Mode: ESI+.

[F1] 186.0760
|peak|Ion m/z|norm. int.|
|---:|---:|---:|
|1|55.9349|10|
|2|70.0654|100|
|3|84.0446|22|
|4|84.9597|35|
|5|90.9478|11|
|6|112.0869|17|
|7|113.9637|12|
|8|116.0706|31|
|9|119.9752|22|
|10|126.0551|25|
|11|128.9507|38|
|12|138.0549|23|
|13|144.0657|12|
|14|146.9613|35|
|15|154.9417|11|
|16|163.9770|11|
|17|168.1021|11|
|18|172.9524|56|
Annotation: Ion formula probably C8H12NO4+. RT = 19 s

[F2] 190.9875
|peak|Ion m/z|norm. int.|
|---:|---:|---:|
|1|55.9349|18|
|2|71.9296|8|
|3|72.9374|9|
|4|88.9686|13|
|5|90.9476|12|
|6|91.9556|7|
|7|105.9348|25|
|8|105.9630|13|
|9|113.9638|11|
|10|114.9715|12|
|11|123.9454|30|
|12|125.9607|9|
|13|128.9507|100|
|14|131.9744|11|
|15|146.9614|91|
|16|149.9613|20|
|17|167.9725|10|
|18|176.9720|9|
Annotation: Likely inorganic or metal-containing ion. RT = 21 s

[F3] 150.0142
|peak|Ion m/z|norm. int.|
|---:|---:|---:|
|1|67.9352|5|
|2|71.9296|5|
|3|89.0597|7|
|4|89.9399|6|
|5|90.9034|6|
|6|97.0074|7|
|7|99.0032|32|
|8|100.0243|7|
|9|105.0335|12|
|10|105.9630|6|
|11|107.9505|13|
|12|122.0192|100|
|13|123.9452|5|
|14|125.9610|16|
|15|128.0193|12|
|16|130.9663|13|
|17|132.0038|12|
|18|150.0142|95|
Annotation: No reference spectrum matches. Formula: undetermined. Neutral losses: H2O to 132.0038, CO to 122.0192. RT = 25 s

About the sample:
Mass spectrometer: Q Exactive
Run type: blank
Title: SEED - Saliva Dataset
